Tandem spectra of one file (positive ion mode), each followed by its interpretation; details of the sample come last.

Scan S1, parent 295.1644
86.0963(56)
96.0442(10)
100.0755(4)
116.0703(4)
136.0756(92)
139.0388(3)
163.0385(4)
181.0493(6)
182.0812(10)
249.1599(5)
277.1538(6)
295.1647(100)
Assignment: [M+H]+ of C15H22N2O4; probably Ile-Tyr, CCC(C)C(N)C(=O)NC(Cc1ccc(O)cc1)C(=O)O or a near isomer. Class: Carboxylic acids and derivatives. (p = 0.74). RT = 524 s.
Candidates for C15H22N2O4 [M+H]+, with the chance of each: H-Leu-Tyr-OH, CC(C)CC(N)C(=O)NC(Cc1ccc(O)cc1)C(=O)O (30%) | Ile-Tyr, CCC(C)C(N)C(=O)NC(Cc1ccc(O)cc1)C(=O)O (6%) | H-Tyr-Leu-OH, CC(C)CC(NC(=O)C(N)Cc1ccc(O)cc1)C(=O)O (6%) | none of these (58%)
Peak formulas, by exact mass: 86.0963 = C5H12N+ | 96.0442 = C5H6NO+ | 116.0703 = C5H10NO2+ | 136.0756 = C8H10NO+ | 163.0385 = C9H7O3+ | 181.0493 = C9H9O4+ | 182.0812 = C9H12NO3+ | 249.1599 = C14H21N2O2+ | 277.1538 = C15H21N2O3+ | 295.1647 = precursor

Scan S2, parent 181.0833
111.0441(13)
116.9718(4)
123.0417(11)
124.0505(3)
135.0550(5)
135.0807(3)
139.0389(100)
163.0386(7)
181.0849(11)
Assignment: Ion formula probably C8H14NaO3+. This spectrum alone may not be enough to confirm it. Some main peaks are unassigned, so the spectrum may be mixed. RT = 520 s

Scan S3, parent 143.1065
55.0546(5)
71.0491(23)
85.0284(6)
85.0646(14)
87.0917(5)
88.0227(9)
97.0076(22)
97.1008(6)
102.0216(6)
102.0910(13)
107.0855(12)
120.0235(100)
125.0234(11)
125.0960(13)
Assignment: Composition C8H15O2+; not identified further. RT = 505 s

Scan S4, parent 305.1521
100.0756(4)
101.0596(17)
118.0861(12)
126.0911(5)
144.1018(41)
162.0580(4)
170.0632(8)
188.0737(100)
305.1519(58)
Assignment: Ion C13H25N2O4S+, likely [M+H]+ of C13H24N2O4S; structure open. A better scan would help confirm this. (p = 0.75). RT = 527 s.
Peak formulas, by exact mass: 101.0596 = C5H9O2+ | 118.0861 = C5H12NO2+ | 126.0911 = C7H12NO+ | 144.1018 = C7H14NO2+ | 170.0632 = C8H12NOS+ | 188.0737 = C8H14NO2S+ | 305.1519 = precursor

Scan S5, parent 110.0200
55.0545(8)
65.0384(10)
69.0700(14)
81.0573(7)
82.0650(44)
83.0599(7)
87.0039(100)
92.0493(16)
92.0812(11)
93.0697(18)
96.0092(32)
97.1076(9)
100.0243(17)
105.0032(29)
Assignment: Likely magnesium adduct ion: MgC2H4N3O+. A better scan would help confirm this. (p = 0.90). RT = 525 s

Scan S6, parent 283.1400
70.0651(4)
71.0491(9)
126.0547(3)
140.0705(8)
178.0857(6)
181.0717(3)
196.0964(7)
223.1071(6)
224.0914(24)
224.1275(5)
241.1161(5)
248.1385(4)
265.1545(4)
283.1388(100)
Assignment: Low-mass fragments fit 140.0705 C7H10NO2+, 126.0547 C6H8NO2+, 71.0491 C4H7O+, 70.0651 C4H8N+. Possible markers: 70.0651 (proline immonium). No confident formula. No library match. RT = 504 s

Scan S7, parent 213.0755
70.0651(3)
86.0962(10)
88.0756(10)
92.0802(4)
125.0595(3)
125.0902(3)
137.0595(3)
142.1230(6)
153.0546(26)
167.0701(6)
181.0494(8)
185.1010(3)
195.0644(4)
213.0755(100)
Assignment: Mass differences fit H2O to 195.0644, CH4O to 181.0494, CH2O2 to 167.0701, C2H4O2 to 153.0546. Low-mass fragments fit 167.0701 C9H11O3+, 153.0546 C8H9O3+, 125.0595 C7H9O2+, 70.0651 C4H8N+. No confident formula. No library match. RT = 506 s

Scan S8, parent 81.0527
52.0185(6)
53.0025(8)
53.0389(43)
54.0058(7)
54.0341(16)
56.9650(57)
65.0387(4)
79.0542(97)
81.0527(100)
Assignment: No confident formula. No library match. RT = 505 s

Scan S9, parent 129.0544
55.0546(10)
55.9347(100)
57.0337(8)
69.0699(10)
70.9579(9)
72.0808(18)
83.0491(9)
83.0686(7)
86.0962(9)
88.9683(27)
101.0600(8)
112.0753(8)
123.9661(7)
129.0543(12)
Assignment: Composition C6H9O3+; not identified further. A better scan would help confirm this. RT = 527 s

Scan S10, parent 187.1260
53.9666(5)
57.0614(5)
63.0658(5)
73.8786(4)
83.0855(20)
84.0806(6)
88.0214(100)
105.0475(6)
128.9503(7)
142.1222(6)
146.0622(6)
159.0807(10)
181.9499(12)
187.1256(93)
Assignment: Ion formula probably C9H19N2S+. (p = 0.61). RT = 514 s.
Candidates for C9H18N2S [M+H]+, with the chance of each: CSCC(N)=NC1CCCCC1 (in silico) (12%) | none of these (88%)
Peak formulas, by exact mass: 83.0855 = C6H11+ | 84.0806 = C5H10N+ | 88.0214 = C3H6NS+ | 105.0475 = C3H9N2S+ | 187.1256 = precursor

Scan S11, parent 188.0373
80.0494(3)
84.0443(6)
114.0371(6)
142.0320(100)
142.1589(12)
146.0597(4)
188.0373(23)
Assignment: [M+H]+ of C7H9NO3S; best candidate, uncertain: O=C(O)C1CSC2CCC(=O)N21. (p = 0.55). RT = 517 s.
Candidates for C7H9NO3S [M+H]+, with the chance of each: O=C(O)C1CSC2CCC(=O)N21 (55%) | none of these (45%)
Peak formulas, by exact mass: 84.0443 = C4H6NO+ | 114.0371 = C5H8NS+ | 142.0320 = C6H8NOS+ | 188.0373 = precursor

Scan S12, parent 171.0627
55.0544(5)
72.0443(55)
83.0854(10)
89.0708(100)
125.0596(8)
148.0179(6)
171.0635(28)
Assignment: Ion formula probably C6H12NaO4+. RT = 513 s

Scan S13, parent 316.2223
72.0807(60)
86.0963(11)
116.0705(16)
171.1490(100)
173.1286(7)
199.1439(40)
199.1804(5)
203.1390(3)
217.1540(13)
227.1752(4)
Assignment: [M+H]+ of C15H29N3O4; probably CC(C)C(N)C(=O)NC(C(=O)NC(C(=O)O)C(C)C)C(C)C or a near isomer. Class: Polypeptides. (p = 0.70). RT = 515 s.
Candidates for C15H29N3O4 [M+H]+, with the chance of each: CC(C)C(N)C(=O)NC(C(=O)NC(C(=O)O)C(C)C)C(C)C (70%) | none of these (30%)
Peak formulas, by exact mass: 72.0807 = C4H10N+ | 86.0963 = C5H12N+ | 116.0705 = C5H10NO2+ | 171.1490 = C9H19N2O+ | 173.1286 = C8H17N2O2+ | 199.1439 = C10H19N2O2+ | 199.1804 = C11H23N2O+ | 217.1540 = C10H21N2O3+

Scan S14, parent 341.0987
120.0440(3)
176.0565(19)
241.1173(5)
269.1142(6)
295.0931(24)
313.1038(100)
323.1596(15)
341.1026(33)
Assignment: [M+H]+ of C15H12N6O4; best candidate, uncertain: Nc1nc2ncc(CN(C=O)c3ccc(C(=O)O)cc3)nc2c(=O)[nH]1. (p = 0.54). RT = 504 s.
Candidates for C15H12N6O4 [M+H]+, with the chance of each: Nc1nc2ncc(CN(C=O)c3ccc(C(=O)O)cc3)nc2c(=O)[nH]1 (54%) | Nc1nc2ncc(CNc3ccc(C(=O)C(=O)O)cc3)nc2c(=O)[nH]1 (5%) | none of these (41%)
Peak formulas, by exact mass: 176.0565 = C7H6N5O+ | 269.1142 = C13H13N6O+ | 295.0931 = C14H11N6O2+ | 313.1038 = C14H13N6O3+ | 341.1026 = precursor

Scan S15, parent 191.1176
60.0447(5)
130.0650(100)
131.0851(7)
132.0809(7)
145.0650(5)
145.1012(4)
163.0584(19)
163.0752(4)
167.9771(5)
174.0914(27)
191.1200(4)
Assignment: [M+H]+ of C11H14N2O; best candidate, uncertain: Tryptophanol, NC(CO)Cc1c[nH]c2ccccc12. Class: Indoles and derivatives. (p = 0.59). RT = 510 s.
Candidates for C11H14N2O [M+H]+, with the chance of each: Tryptophanol, NC(CO)Cc1c[nH]c2ccccc12 (59%) | none of these (41%)
Peak formulas, by exact mass: 60.0447 = C2H6NO+ | 130.0650 = C9H8N+ | 131.0851 = C10H11+ | 132.0809 = C9H10N+ | 145.0650 = C10H9O+ | 174.0914 = C11H12NO+

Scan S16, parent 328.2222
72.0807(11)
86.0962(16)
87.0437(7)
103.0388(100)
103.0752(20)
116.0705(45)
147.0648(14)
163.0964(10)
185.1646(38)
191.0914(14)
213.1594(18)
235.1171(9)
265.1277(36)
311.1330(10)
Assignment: Tentatively Ile-Val-Pro, CCC(C)C(N)C(=O)NC(C(=O)N1CCCC1C(=O)O)C(C)C or a related isomer (C16H29N3O4, [M+H]+). (p = 0.51). RT = 518 s.
Peak formulas, by exact mass: 72.0807 = C4H10N+ | 86.0962 = C5H12N+ | 87.0437 = C4H7O2+ | 103.0388 = C4H7O3+ | 103.0752 = C5H11O2+ | 116.0705 = C5H10NO2+ | 147.0648 = C6H11O4+ | 163.0964 = C7H15O4+ | 185.1646 = C10H21N2O+ | 213.1594 = C11H21N2O2+

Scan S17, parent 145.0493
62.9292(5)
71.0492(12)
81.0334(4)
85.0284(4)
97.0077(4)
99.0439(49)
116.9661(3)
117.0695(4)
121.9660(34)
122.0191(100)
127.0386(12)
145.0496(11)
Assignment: Composition C6H9O4+; not identified further. Some main peaks are unassigned, so the spectrum may be mixed. RT = 523 s

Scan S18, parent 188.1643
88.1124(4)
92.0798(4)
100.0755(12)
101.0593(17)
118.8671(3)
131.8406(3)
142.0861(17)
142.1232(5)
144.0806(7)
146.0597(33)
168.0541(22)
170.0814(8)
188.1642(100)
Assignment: Composition C10H22NO2+; not identified further. A better scan would help confirm this. RT = 511 s

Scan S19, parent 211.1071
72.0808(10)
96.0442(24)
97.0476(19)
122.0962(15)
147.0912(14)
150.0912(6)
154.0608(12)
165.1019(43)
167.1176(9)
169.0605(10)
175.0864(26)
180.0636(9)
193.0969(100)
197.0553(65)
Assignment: Mass differences fit H2O to 193.0969, 2 H2O to 175.0864, CH2O2 to 165.1019, CH2O2 + H2O to 147.0912. Low-mass fragments fit 169.0605 C7H9N2O3+, 167.1176 C9H15N2O+, 165.1019 C9H13N2O+, 154.0608 C6H8N3O2+, 150.0912 C9H12NO+, 147.0912 C9H11N2+, 122.0962 C8H12N+, 96.0442 C5H6NO+, 72.0808 C4H10N+. No confident formula. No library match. RT = 504 s

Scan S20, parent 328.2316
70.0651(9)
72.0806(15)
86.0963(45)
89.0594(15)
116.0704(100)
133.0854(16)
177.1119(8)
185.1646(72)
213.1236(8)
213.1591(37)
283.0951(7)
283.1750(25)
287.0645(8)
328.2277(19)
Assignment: Ion formula probably C14H34NO7+. Class: Organooxygen compounds. A better scan would help confirm this. (p = 0.86). RT = 512 s.
Peak formulas, by exact mass: 89.0594 = C4H9O2+ | 133.0854 = C6H13O3+ | 177.1119 = C8H17O4+ | 283.1750 = C12H27O7+

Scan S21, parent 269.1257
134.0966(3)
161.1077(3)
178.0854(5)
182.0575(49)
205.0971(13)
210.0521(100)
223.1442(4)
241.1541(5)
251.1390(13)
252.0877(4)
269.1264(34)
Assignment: Tentatively Hypaphorine, C[N+](C)(C)C(Cc1c[nH]c2ccccc12)C(=O)O or a related isomer (C14H18N2O2, [M+Na]+). (p = 0.59). RT = 522 s.
Candidates, with the chance of each: 3-(1H-indol-3-yl)-2-(propylamino)propanoic acid, CCCNC(Cc1c[nH]c2ccccc12)C(=O)O as [M+Na]+ (13%) | Hypaphorine, C[N+](C)(C)C(Cc1c[nH]c2ccccc12)C(=O)O as [M+Na]+ (13%) | none of these (74%)
Peak formulas, by exact mass: 178.0854 = C10H12NO2+ | 182.0575 = C10H9NNaO+ | 205.0971 = C11H13N2O2+ | 210.0521 = C11H9NNaO2+ | 269.1264 = precursor

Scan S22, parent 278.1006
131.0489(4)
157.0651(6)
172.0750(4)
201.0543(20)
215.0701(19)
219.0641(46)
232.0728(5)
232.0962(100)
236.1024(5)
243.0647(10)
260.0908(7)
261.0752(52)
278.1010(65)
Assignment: Ion formula probably C14H16NO5+. (p = 0.65). RT = 528 s.
Peak formulas, by exact mass: 157.0651 = C11H9O+ | 201.0543 = C12H9O3+ | 215.0701 = C13H11O3+ | 219.0641 = C12H11O4+ | 232.0962 = C13H14NO3+ | 243.0647 = C14H11O4+ | 260.0908 = C14H14NO4+ | 261.0752 = C14H13O5+ | 278.1010 = precursor

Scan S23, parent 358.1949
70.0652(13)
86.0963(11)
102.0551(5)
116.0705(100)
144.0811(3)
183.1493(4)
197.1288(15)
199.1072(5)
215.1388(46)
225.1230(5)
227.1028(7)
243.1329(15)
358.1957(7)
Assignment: Tentatively Glu-Ile-Pro, CCC(C)C(NC(=O)C(N)CCC(=O)O)C(=O)N1CCCC1C(=O)O or a related isomer (C16H27N3O6, [M+H]+). Class: Carboxylic acids and derivatives. (p = 0.51). RT = 512 s.
Candidates for C16H27N3O6 [M+H]+, with the chance of each: Glu-Ile-Pro, CCC(C)C(NC(=O)C(N)CCC(=O)O)C(=O)N1CCCC1C(=O)O (24%) | Glu-Leu-Pro, CC(C)CC(NC(=O)C(N)CCC(=O)O)C(=O)N1CCCC1C(=O)O (11%) | none of these (65%)
Peak formulas, by exact mass: 70.0652 = C4H8N+ | 86.0963 = C5H12N+ | 102.0551 = C4H8NO2+ | 116.0705 = C5H10NO2+ | 197.1288 = C10H17N2O2+ | 199.1072 = C9H15N2O3+ | 215.1388 = C10H19N2O3+ | 225.1230 = C11H17N2O3+ | 227.1028 = C10H15N2O4+ | 243.1329 = C11H19N2O4+ | 358.1957 = precursor

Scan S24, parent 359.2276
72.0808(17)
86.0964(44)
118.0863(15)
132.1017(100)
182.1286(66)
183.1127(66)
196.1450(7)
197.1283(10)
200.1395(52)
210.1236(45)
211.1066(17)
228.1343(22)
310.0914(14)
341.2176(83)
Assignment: Tentatively Gln-Val-Leu, CC(C)CC(NC(=O)C(NC(=O)C(N)CCC(N)=O)C(C)C)C(=O)O or a related isomer (C16H30N4O5, [M+H]+). (p = 0.50). RT = 524 s.
Peak formulas, by exact mass: 72.0808 = C4H10N+ | 86.0964 = C5H12N+ | 118.0863 = C5H12NO2+ | 132.1017 = C6H14NO2+ | 182.1286 = C9H16N3O+ | 183.1127 = C9H15N2O2+ | 196.1450 = C10H18N3O+ | 197.1283 = C10H17N2O2+ | 200.1395 = C9H18N3O2+ | 210.1236 = C10H16N3O2+ | 211.1066 = C10H15N2O3+ | 228.1343 = C10H18N3O3+ | 341.2176 = C16H29N4O4+

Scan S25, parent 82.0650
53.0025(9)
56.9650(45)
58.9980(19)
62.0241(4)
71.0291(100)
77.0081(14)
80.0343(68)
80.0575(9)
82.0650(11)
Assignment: Composition C5H8N+; not identified further. This ion alone may not settle the call. Some main peaks are unassigned, so the spectrum may be mixed. RT = 527 s

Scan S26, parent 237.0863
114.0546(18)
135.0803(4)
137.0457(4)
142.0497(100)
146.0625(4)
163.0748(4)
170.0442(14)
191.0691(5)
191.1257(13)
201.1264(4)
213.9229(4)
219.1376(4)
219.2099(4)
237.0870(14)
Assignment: Ion C11H13N2O4+, likely [M+H]+ of C11H12N2O4; structure open. (p = 0.74). RT = 509 s.
Candidates for C11H12N2O4 [M+H]+, with the chance of each: O=C(CN1C(=O)CCC1C(=O)O)c1ccc[nH]1 (in silico) (16%) | none of these (84%)
Peak formulas, by exact mass: 114.0546 = C5H8NO2+ | 142.0497 = C6H8NO3+ | 163.0748 = C10H11O2+ | 170.0442 = C7H8NO4+ | 237.0870 = precursor

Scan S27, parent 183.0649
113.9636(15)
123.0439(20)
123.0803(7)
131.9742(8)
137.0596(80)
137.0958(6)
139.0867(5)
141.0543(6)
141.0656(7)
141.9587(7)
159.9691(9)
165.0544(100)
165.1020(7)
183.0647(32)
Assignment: [M+H]+ of C9H10O4; best candidate, uncertain: 3,5-Dihydroxyphenylpropionoic acid, O=C(O)CCc1cc(O)cc(O)c1. (p = 0.60). RT = 514 s.
Candidates for C9H10O4 [M+H]+, with the chance of each: 3,5-Dihydroxyphenylpropionoic acid, O=C(O)CCc1cc(O)cc(O)c1 (60%) | none of these (40%)
Peak formulas, by exact mass: 123.0439 = C7H7O2+ | 137.0596 = C8H9O2+ | 141.0543 = C7H9O3+ | 165.0544 = C9H9O3+ | 183.0647 = precursor

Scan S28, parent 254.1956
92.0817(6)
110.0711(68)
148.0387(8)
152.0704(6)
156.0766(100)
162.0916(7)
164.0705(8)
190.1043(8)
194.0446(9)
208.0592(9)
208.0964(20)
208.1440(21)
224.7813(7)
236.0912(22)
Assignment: Low-mass fragments fit 110.0711 C5H8N3+. Possible markers: 110.0711 (histidine immonium). No confident formula. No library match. RT = 516 s

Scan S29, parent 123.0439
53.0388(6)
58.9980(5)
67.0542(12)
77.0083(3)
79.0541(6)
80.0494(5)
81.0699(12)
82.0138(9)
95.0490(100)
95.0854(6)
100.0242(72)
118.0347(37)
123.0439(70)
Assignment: Ion C7H7O2+, likely [M+H]+ of C7H6O2; structure open. RT = 507 s

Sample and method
Organism or sample type: Homo sapiens
Extract: lyophilized
Material: stool
Treatment: vegan diet
Method: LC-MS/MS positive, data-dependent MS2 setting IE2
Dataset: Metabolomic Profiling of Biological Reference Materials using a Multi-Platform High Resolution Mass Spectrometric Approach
